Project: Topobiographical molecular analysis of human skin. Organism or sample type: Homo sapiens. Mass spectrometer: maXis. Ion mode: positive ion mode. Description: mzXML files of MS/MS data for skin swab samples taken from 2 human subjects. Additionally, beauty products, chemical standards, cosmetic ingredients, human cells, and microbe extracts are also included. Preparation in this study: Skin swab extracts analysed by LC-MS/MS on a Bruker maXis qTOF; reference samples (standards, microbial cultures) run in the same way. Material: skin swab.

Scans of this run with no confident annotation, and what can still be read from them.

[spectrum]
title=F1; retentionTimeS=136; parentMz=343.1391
341.197[4.8]
331.213[3.8]
328.206[4.8]
327.199[21.2]
323.086[3.9]
317.202[3.6]
303.131[3.6]
302.138[3.9]
295.157[4.8]
291.049[3.6]
283.164[5.0]
281.076[3.4]
264.094[3.6]
256.028[3.4]
229.084[4.7] C14H13O3+
201.127[3.8]
199.018[4.3]
189.120[3.4]
187.075[3.4]
183.096[3.4]
183.064[3.4]
182.094[4.3]
177.107[5.9]
164.075[16.5]
163.073[100.0] C10H11O2+
162.955[4.7]
162.873[4.1]
157.095[3.8]
153.067[3.6]
150.978[3.6]
149.057[5.2] C9H9O2+
135.101[3.4]
133.085[13.5] C6H13O3+
129.123[3.9]
106.036[5.6]
105.031[40.6]
-> Tentative composition C16H23O8+. This ion alone may not settle the call. Confidence 0.76.

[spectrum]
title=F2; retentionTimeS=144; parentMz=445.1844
445.191[4.4]
442.916[4.3]
431.257[4.1]
383.120[4.4]
266.147[25.2]
265.142[100.0]
261.107[7.8] C13H18NaO4+
248.136[7.2]
247.130[18.1]
235.127[7.7] C12H20NaO3+
233.089[4.3]
217.119[11.6]
209.073[3.9]
207.097[4.6] C10H16NaO3+
196.086[4.1]
193.084[4.1]
189.098[4.4]
181.058[3.7]
171.112[3.9]
167.107[6.8] C10H15O2+
167.082[4.1]
159.115[7.5]
159.078[6.0]
158.071[8.0]
157.060[3.9]
156.097[3.7]
155.103[3.7]
147.080[3.9]
145.100[4.4] C11H13+
143.085[6.6] C11H11+
142.072[3.7]
133.064[3.9]
127.082[4.3]
123.080[5.5] C8H11O+
121.063[5.3]
105.068[7.8]
-> Tentative composition C22H30NaO8+. A better scan would help confirm this. Confidence 0.54.

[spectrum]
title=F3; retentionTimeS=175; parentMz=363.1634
327.158[12.6]
321.104[5.3]
295.130[13.5]
291.096[13.2]
282.094[19.3]
263.104[4.5]
252.082[6.7]
237.075[6.4] C12H13O5+
203.106[9.8]
197.010[4.7]
193.135[4.0]
189.089[6.6]
187.072[4.2]
186.121[4.0]
182.103[4.0]
175.074[4.8]
173.055[5.4]
167.066[5.3]
164.075[13.9]
163.073[63.5] C10H11O2+
158.073[4.4]
157.066[4.1]
151.100[4.0]
151.073[11.9] C9H11O2+
147.078[4.2] C10H11O+
145.064[10.8]
138.064[9.4]
137.058[100.0] C8H9O2+
133.063[14.8] C9H9O+
131.046[5.9]
123.039[5.3]
122.034[15.1]
106.035[4.4]
105.033[8.5]
103.054[5.7]
94.041[7.5]
-> Tentative composition C20H24FO5+. A better scan would help confirm this. Confidence 0.73.

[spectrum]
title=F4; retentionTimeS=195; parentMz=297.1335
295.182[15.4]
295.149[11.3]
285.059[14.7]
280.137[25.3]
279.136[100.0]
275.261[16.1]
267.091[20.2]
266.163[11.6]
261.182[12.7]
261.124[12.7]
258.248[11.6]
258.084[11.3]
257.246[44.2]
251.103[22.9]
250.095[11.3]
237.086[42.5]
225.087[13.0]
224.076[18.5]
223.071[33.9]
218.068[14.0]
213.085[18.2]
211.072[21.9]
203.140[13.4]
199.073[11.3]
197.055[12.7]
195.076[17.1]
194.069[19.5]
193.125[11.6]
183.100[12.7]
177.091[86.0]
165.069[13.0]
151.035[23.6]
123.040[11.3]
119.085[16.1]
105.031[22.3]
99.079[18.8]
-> Tentative composition C13H22NaO6+. The call may need more than this one scan.

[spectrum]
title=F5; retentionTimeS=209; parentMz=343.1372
341.146[3.4]
321.922[3.1]
311.215[5.4]
311.124[3.1]
310.118[3.1]
307.187[3.1]
291.191[5.1]
285.106[3.3]
279.172[3.7]
275.088[3.0]
263.210[3.3]
257.069[3.8]
238.102[3.0]
212.068[3.3]
211.033[3.1]
209.076[3.4]
193.088[3.3]
185.114[3.6]
183.134[5.1]
181.052[6.7]
175.989[3.1]
169.087[3.1]
165.077[5.3]
164.078[20.7]
163.074[100.0] C10H11O2+
161.095[3.0]
155.106[10.4] C9H15O2+
153.088[3.3]
137.092[3.3]
123.007[3.7]
109.100[3.6]
107.046[3.0]
106.035[3.0]
105.033[45.9] C7H5O+
99.045[3.3]
95.085[2.8]
-> Tentative composition C16H23O8+. Confidence 0.65.
Chance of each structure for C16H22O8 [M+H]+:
  10% O=C(OCCCOC1OC(CO)C(O)C(O)C1O)c1ccccc1 (in silico)
  90% other

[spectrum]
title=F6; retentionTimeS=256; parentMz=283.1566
266.169[2.7]
266.137[2.6]
263.090[2.3]
251.168[2.6]
247.166[3.0]
240.221[2.3]
239.140[2.5]
225.219[2.5]
215.113[2.4]
211.116[2.2]
207.094[2.5]
205.142[2.5]
193.105[2.2]
191.179[3.2]
190.129[5.1]
189.126[16.9] C13H17O+ loss of C2H6O4
187.167[3.4]
183.099[2.3]
181.054[2.3]
173.088[2.3]
167.156[2.6]
162.100[2.6]
148.080[4.7]
147.078[6.9] C10H11O+
135.080[2.2]
133.063[9.6] C9H9O+
121.094[2.5]
121.061[2.7]
108.051[7.6]
107.048[100.0] C7H7O+
106.038[3.0]
105.070[2.4]
103.052[2.3]
101.056[2.3]
99.043[2.4]
91.055[3.3]
-> Tentative composition C15H23O5+. Confidence 0.61.

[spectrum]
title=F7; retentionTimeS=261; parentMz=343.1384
334.165[3.8]
326.199[3.8]
325.155[3.8]
311.220[7.0]
311.187[5.5]
310.227[4.0]
293.210[13.2]
267.166[4.1]
264.117[4.0]
263.199[3.3]
246.130[4.0]
238.106[3.6]
232.161[3.2]
222.050[4.1]
211.132[3.6]
200.062[4.7]
195.142[4.1]
195.044[4.0]
185.117[3.0]
183.070[3.8]
167.103[4.1]
165.060[3.5]
164.078[14.3]
163.109[3.0]
163.074[100.0] C10H11O2+
157.107[3.5]
155.105[3.2]
153.089[3.2]
149.136[6.2]
139.105[3.3]
110.977[3.0]
107.085[3.0]
106.038[10.5]
105.033[38.9] C7H5O+
99.036[3.0]
98.096[3.0]
-> Tentative composition C16H23O8+. This ion alone may not settle the call. Confidence 0.72.

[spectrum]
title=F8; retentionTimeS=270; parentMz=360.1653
325.087[2.2]
323.172[2.4]
321.114[3.4]
304.080[2.4]
298.281[2.9]
281.213[2.2]
275.088[2.2]
272.105[2.8]
269.064[2.2]
245.142[2.6]
239.131[2.8]
229.117[2.5]
227.093[2.5]
226.971[2.3]
217.165[2.4]
217.084[2.5]
211.070[2.7]
209.096[3.1]
185.119[2.2]
175.109[2.3]
165.076[2.3]
164.076[12.2]
163.122[2.9]
163.073[100.0] C10H11O2+
162.843[2.3]
160.991[2.5]
159.035[2.1]
145.074[2.2]
144.847[2.2]
142.075[2.4]
137.098[2.3]
129.087[2.8]
122.100[2.4]
107.038[2.8]
106.035[6.2]
105.032[43.9] C7H5O+
-> Likely formula C16H22O8 ([M+NH4]+, ion C16H26NO8+). A better scan would help confirm this. Confidence 0.75.

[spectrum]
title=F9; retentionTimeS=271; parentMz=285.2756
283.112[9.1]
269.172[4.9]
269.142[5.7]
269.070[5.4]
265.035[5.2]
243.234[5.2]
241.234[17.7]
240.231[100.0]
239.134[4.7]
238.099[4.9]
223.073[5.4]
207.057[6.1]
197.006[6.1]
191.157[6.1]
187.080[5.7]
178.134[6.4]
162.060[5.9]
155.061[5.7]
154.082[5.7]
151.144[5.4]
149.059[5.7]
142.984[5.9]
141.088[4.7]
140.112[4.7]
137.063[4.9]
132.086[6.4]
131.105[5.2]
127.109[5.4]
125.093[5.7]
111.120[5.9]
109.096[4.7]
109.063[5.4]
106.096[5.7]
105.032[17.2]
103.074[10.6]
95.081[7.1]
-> Tentative composition C18H37O2+. A better scan would help confirm this.

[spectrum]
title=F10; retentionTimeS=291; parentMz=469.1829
433.299[54.6]
431.286[43.6]
409.181[100.0]
370.692[38.2]
369.709[40.0]
348.118[54.6] C21H18NO4+
326.102[41.8]
320.692[38.2]
315.198[45.5]
281.152[38.2]
274.080[41.8]
273.120[38.2] C15H17N2O3+
268.093[38.2] C16H14NO3+
267.150[38.2]
263.158[69.1]
261.109[61.8] C15H17O4+
258.138[43.6]
251.095[41.8] C10H19O5S+
219.117[41.8]
214.134[47.3]
203.034[36.4]
198.110[36.4] C10H16NO3+
195.109[43.6]
192.981[45.5]
178.121[36.4] C11H16NO+
177.089[61.8] C11H13O2+
167.035[36.4] C5H11O4S+
155.068[41.8] C8H11O3+
148.119[61.8]
139.079[47.3]
132.029[45.5] C4H6NO4+
130.932[38.2]
123.042[36.4] C7H7O2+
111.046[43.6]
109.063[49.1] C7H9O+
91.055[49.1]
-> Tentative composition C25H29N2O5S+. A better scan would help confirm this. Confidence 0.74.

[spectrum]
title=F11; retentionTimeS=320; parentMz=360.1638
344.207[2.9]
343.244[2.5]
343.217[3.3]
321.109[3.6]
278.213[2.2]
267.056[2.1]
263.097[2.0]
238.081[2.1]
235.197[2.6]
217.138[3.2]
201.143[2.1]
189.116[2.0]
177.093[2.4]
167.070[2.3]
165.080[2.0]
164.078[16.0]
163.074[100.0] C10H11O2+
156.097[2.2]
144.077[2.6]
137.099[3.1]
135.029[2.1]
129.067[2.5]
121.029[2.2]
119.083[2.0]
106.036[5.9]
105.032[33.2] C7H5O+
-> Likely formula C16H22O8 ([M+NH4]+, ion C16H26NO8+). A better scan would help confirm this. Confidence 0.70.

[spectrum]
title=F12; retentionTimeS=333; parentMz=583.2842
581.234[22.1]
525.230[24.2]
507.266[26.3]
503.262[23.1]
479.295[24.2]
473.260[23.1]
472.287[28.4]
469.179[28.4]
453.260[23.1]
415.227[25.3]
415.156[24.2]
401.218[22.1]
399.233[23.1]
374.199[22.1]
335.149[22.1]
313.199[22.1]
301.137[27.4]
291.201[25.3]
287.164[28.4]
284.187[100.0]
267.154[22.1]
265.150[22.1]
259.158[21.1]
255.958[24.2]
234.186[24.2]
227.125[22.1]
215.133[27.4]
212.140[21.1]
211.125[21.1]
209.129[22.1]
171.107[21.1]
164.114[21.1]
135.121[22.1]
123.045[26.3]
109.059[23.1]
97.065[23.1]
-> Tentative composition C38H40NaO4+. This ion alone may not settle the call.

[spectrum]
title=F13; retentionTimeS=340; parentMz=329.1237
327.248[6.0]
327.205[8.6]
311.296[6.3]
295.230[7.2]
294.215[12.9]
286.278[5.7]
271.136[7.2]
269.191[5.7]
268.188[5.7]
266.218[6.3]
250.189[6.6]
247.204[6.0]
223.079[8.0] C9H11N4O3+
212.126[9.2]
209.148[6.0]
207.203[6.0]
198.096[6.6]
194.115[6.6]
179.139[6.3]
174.983[6.0]
170.162[6.6]
164.077[14.6]
163.073[30.1]
157.122[8.0]
155.073[7.7]
150.061[10.9]
149.058[100.0] C9H9O2+
148.112[7.7] C10H14N+
136.087[8.6] C7H10N3+
125.095[6.0] C8H13O+
120.054[6.9] C6H6N3+
119.049[6.9] C8H7O+
118.064[6.0] C8H8N+
105.031[34.1]
97.098[6.9]
91.052[6.3] C7H7+
-> Tentative composition C16H17N4O4+. Confidence 0.57.
Chance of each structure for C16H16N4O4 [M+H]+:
  10% COC(=O)c1ccc(Cn2cnc3c2c(=O)n(C)c(=O)n3C)cc1
  4% methyl 3-[(1,3-dimethyl-2,6-dioxopurin-7-yl)methyl]benzoate, COC(=O)c1cccc(Cn2cnc3c2c(=O)n(C)c(=O)n3C)c1
  86% other

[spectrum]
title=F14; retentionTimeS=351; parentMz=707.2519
653.427[4.9]
582.706[4.9]
549.820[5.3]
458.320[4.9]
426.662[5.3]
419.148[6.0]
418.143[7.5]
417.143[15.9]
396.163[7.5]
395.156[7.3] C16H27O11+
371.235[5.3]
369.261[5.3]
367.140[4.9]
366.135[21.4]
365.134[100.0]
321.177[4.9]
276.157[4.6]
260.141[4.6]
249.149[5.5] C15H21O3+
238.146[4.9]
227.165[4.9] C13H23O3+
219.138[5.3] C14H19O2+
213.158[5.7]
208.177[4.6]
201.118[4.6]
198.099[5.3]
189.016[4.9]
187.115[4.9]
185.087[5.3]
176.115[6.0]
163.073[6.0]
146.093[6.6]
133.089[5.5]
115.073[4.6] C6H11O2+
105.033[5.7] C7H5O+
104.991[5.1]
-> Tentative composition C32H44NaO16+. Confidence 0.61.

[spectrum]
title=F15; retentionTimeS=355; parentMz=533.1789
521.147[4.1]
505.143[4.1]
504.139[8.6]
503.137[22.2]
399.109[3.9]
381.104[2.3]
364.124[4.1]
363.128[14.6]
362.127[100.0]
359.077[2.9]
341.069[2.5]
197.011[2.5]
163.072[11.3]
160.988[2.5]
105.032[22.2] C7H5O+
-> Tentative composition C30H29O9+. This ion alone may not settle the call. Confidence 0.65.

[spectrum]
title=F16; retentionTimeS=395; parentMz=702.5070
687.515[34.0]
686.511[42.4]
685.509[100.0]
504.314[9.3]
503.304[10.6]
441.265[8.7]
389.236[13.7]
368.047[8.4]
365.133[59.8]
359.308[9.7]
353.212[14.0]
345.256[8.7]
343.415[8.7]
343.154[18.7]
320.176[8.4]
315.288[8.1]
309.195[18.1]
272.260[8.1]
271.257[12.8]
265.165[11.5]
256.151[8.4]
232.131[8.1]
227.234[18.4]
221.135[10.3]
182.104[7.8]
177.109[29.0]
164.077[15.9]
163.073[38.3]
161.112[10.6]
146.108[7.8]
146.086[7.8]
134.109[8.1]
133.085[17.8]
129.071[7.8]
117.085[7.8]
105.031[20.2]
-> Tentative composition C38H73NO8P+. The call may need more than this one scan.
